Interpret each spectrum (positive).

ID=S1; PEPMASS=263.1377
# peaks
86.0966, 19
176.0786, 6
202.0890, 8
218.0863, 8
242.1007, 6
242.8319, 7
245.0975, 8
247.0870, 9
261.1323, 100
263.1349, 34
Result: Fragments with one fitting formula: 86.0966 C5H12N+. Often a marker: 86.0966 (leucine or isoleucine immonium); isomers are possible. tR 1.9 min.

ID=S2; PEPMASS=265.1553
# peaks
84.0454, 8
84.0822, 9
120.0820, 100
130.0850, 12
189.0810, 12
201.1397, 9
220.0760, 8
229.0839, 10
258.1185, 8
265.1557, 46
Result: [M+H]+ of C14H20N2O3; probably Phenylalanylvaline, CC(C)C(NC(=O)C(N)Cc1ccccc1)C(=O)O or a near isomer. Class: Carboxylic acids and derivatives. A better scan would help confirm this. Estimated probability 0.73. tR 2.1 min.
Assigned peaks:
84.0454 C4H6NO+
120.0820 C8H10N+
201.1397 C13H17N2+ loss of CH2O2 + H2O
265.1557 precursor
Chance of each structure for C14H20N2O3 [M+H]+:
Phenylalanylvaline, CC(C)C(NC(=O)C(N)Cc1ccccc1)C(=O)O, p=0.73
not listed, p=0.27

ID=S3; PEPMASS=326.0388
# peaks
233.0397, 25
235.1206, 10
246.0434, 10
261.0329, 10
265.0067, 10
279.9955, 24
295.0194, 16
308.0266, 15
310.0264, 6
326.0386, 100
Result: Ion formula probably C11H12N5O3S2+. tR 2.1 min.

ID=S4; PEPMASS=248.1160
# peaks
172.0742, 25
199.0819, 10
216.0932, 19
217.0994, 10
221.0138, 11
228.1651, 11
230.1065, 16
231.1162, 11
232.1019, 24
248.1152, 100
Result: Neutral losses: H2O to 230.1065. tR 1.8 min.

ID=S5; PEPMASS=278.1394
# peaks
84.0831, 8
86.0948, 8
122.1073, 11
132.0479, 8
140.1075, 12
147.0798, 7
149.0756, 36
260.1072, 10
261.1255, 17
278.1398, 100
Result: Ion formula probably C15H20NO4+. A better scan would help confirm this. tR 2.1 min.

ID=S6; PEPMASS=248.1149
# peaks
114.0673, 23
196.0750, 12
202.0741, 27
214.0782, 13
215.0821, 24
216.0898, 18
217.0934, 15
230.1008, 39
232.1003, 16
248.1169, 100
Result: Neutral losses: CH4O to 216.0898, C2H6O to 202.0741. tR 1.8 min.

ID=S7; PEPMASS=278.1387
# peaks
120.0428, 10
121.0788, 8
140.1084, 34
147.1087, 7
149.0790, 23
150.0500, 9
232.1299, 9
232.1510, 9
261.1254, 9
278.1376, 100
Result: Unassigned. tR 2.1 min.

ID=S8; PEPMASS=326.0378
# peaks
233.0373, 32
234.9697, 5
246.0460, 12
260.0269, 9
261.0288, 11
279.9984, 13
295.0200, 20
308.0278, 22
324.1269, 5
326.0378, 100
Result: Likely Urothion, CSc1c(C(O)CO)sc2nc3nc(N)[nH]c(=O)c3nc12 (C11H11N5O3S2, [M+H]+). Class: Pteridines and derivatives. Estimated probability 0.83. tR 2.0 min.
Assigned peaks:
233.0373 C9H7N5OS+•
246.0460 C10H8N5OS+ loss of CH4O2S
260.0269 C7H10N5O2S2+ loss of C4H2O
295.0200 C10H9N5O2S2+•
308.0278 C11H10N5O2S2+ loss of H2O
326.0378 precursor
Chance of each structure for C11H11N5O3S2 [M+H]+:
Urothion, CSc1c(C(O)CO)sc2nc3nc(N)[nH]c(=O)c3nc12, p=0.83
not listed, p=0.17

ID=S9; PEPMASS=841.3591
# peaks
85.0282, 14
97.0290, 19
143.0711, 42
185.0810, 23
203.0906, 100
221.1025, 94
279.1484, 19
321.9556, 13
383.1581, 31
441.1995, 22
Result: Ion formula probably C33H61O24+. A better scan would help confirm this. tR 1.9 min.

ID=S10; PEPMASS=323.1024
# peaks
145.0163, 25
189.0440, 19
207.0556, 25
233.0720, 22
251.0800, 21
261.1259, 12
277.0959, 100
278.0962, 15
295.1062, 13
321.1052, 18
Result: Ion formula probably C18H15N2O4+. A better scan would help confirm this. tR 1.8 min.

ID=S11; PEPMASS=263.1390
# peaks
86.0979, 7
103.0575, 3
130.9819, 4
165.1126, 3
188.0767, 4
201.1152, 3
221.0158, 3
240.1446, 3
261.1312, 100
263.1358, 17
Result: Ion formula probably C14H19N2O3+. Another ion of the same compound would help confirm this. tR 1.8 min.

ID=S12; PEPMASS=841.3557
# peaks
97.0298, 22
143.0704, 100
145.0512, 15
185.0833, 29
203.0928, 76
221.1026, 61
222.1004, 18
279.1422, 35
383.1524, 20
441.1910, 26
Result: Fragments with one fitting formula: 145.0512 C7H5N4+, 143.0704 C7H11O3+. tR 1.9 min.

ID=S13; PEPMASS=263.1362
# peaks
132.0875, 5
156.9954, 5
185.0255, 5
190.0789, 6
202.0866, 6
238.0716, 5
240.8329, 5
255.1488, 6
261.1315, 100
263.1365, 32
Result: Ion formula probably C12H20N2NaO3+. Another ion of the same compound would help confirm this. tR 1.8 min.

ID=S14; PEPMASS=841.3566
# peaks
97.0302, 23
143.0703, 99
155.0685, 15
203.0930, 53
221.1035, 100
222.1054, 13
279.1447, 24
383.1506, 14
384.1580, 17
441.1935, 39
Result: Not annotated. tR 1.9 min.

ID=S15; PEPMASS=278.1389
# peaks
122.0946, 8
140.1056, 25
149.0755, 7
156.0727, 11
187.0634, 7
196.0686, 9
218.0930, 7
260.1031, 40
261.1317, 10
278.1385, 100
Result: Ion formula probably C15H20NO4+. Another ion of the same compound would help confirm this. tR 2.1 min.

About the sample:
Organism or sample type: Homo sapiens
Instrument: maXis
Study design: Untargeted LC-MS/MS metabolomics of fecal swab samples from a large citizen-science human gut cohort.
Preparation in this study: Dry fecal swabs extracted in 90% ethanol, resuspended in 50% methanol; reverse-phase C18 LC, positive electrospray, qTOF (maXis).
Material: feces
Extract: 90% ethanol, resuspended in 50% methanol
Clinical group: unhealthy (not otherwise specified)
Study: AmericanGut3K dataset
Keywords: Fecal
